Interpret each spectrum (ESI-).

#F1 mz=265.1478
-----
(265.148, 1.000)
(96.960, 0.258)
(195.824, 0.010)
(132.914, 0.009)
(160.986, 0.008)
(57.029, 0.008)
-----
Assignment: Formula candidates: C12H25O4S- 0.15.

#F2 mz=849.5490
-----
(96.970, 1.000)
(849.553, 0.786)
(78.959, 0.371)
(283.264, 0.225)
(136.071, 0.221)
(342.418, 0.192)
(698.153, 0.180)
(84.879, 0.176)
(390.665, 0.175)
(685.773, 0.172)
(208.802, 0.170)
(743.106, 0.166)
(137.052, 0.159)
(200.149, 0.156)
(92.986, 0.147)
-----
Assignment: Ion formula probably C44H82O13P-. This scan alone may not settle the call.

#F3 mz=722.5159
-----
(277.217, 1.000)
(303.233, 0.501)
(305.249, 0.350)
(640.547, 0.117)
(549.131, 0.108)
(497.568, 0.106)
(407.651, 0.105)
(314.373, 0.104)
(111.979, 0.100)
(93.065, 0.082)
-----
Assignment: Ion C41H73NO7P-, likely [M-H]- of C41H74NO7P; structure open. Likely class: Glycerophospholipids. Confidence 0.84.
Annotated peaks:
- m/z 277.217 C18H29O2-
- m/z 303.233 C20H31O2-
- m/z 305.249 C20H33O2-

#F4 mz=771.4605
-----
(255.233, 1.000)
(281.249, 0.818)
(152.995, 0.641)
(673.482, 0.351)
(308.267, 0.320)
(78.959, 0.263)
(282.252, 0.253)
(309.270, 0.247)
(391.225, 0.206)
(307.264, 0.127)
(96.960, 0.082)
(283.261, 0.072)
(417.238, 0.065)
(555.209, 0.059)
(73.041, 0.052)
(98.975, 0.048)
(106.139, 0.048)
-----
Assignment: Precursor loses H3PO4 to 673.482.

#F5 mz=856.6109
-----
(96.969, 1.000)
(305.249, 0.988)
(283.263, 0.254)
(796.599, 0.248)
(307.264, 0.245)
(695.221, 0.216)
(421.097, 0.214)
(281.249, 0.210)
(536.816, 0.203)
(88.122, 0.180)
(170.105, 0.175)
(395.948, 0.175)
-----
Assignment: Ion C47H87NO10P-, likely [M+HCOO]- of C46H86NO8P; structure open. Confidence 0.86.
Annotated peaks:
- m/z 96.969 H2O4P-
- m/z 281.249 C18H33O2-
- m/z 305.249 C20H33O2-
- m/z 307.264 C20H35O2-
- m/z 796.599 C46H85O8P-•

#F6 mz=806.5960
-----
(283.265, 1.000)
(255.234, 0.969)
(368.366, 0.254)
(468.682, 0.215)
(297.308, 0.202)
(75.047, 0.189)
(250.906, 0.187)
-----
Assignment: Tentatively the lipid PC 34:0 (C42H84NO8P, [M+HCOO]-). Confidence 0.61.
Annotated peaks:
- m/z 255.234 C16H31O2-
- m/z 283.265 C18H35O2-

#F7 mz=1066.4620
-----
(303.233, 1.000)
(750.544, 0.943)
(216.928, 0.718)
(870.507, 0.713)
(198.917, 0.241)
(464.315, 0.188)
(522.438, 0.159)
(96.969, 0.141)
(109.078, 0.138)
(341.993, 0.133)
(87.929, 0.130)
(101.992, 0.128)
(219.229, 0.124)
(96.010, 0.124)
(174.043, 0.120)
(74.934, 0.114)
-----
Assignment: Unknown.

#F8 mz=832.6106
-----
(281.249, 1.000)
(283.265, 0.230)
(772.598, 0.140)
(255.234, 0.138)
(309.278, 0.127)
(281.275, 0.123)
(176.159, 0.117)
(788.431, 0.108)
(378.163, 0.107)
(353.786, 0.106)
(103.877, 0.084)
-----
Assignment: Ion C45H87NO10P-, likely [M+HCOO]- of C44H86NO8P; structure open. Confidence 0.78.
Annotated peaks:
- m/z 255.234 C16H31O2-
- m/z 281.249 C18H33O2-
- m/z 283.265 C18H35O2-

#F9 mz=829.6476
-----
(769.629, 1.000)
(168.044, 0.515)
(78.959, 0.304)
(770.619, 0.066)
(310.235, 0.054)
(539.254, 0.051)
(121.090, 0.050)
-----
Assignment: The ion is C46H90N2O8P-.

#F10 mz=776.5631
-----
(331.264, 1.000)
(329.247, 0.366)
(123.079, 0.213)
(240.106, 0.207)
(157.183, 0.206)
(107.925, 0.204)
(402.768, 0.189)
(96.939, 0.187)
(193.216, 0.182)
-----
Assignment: Ion C45H79NO7P-, likely [M-H]- of C45H80NO7P; structure open.

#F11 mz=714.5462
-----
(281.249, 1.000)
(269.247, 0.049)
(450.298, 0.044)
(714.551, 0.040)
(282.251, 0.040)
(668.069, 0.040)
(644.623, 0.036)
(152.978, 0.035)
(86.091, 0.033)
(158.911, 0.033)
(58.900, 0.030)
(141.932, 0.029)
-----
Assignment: Ion C40H77NO7P-, likely [M-H]- of C40H78NO7P; structure open. This scan alone may not settle the call. Confidence 0.92.
Annotated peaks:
- m/z 281.249 C18H33O2-
- m/z 450.298 C22H45NO6P-
- m/z 714.551 precursor

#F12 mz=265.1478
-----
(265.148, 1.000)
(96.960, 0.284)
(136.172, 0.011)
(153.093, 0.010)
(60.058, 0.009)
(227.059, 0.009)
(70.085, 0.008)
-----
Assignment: Formula candidates: C12H25O4S- 0.28.

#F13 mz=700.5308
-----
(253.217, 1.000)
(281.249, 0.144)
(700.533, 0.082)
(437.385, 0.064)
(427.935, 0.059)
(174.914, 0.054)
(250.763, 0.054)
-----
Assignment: Ion C39H75NO7P-, likely [M-H]- of C39H76NO7P; structure open. Likely class: Glycerophospholipids. Confidence 0.81.
Annotated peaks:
- m/z 253.217 C16H29O2-
- m/z 281.249 C18H33O2-
- m/z 700.533 precursor

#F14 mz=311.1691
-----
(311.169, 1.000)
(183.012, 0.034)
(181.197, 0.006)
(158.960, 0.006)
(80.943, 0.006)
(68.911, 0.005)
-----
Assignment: Ion formula probably C17H27O3S-. Confidence 0.61.
Annotated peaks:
- m/z 181.197 C13H25-
- m/z 183.012 C8H7O3S-
- m/z 311.169 precursor
Ranked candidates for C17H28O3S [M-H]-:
- C11-LAS, CCCCCCC(CCCC)c1ccc(S(=O)(=O)O)cc1, p=0.24
- 4-undecan-3-ylbenzenesulfonic acid, CCCCCCCCC(CC)c1ccc(S(=O)(=O)O)cc1, p=0.05
- 4-undecylbenzenesulfonic acid, CCCCCCCCCCCc1ccc(S(=O)(=O)O)cc1, p=0.04
- not listed, p=0.67

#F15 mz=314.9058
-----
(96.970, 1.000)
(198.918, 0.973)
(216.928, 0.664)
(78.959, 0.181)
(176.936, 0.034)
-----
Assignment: Likely inorganic or metal-containing ion. Confidence 0.80.

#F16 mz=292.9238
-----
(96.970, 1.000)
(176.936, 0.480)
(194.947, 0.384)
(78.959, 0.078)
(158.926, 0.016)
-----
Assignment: Likely inorganic or metal-containing ion. Confidence 0.80.

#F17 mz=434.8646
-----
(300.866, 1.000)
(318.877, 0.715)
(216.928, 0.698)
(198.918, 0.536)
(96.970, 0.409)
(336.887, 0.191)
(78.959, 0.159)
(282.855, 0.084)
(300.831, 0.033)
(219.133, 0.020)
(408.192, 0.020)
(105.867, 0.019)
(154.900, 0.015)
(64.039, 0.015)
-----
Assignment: Likely inorganic or metal-containing ion. Confidence 0.80.

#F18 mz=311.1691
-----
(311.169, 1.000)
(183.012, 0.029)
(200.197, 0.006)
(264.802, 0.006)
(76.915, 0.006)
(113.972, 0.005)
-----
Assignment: Formula candidates: C17H27O3S- 0.09.

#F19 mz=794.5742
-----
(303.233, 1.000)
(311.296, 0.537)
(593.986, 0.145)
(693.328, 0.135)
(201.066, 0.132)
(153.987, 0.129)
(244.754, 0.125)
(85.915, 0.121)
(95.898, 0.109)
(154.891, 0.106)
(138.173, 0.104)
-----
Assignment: Likely the lipid PE 40:4 (C45H82NO8P, [M-H]-). Confidence 0.90.
Annotated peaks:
- m/z 303.233 C20H31O2-
- m/z 311.296 C20H39O2-

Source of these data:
Source: Homo sapiens
MS platform: Thermo Q Exactive Orbitrap
Study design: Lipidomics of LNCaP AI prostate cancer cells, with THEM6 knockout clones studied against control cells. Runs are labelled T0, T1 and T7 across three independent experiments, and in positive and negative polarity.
This injection: extract: butanol-methanol (1:1); method: negative polarity, reversed-phase C18; material: LNCaP AI cells; strain: LNCaP AI; chromatography: Reversed phase; Acquity CSH C18 (100 x 2.1mm, 1.7um)
Study: THEM6-mediated lipid remodelling sustains stress resistance in cancer
Accession: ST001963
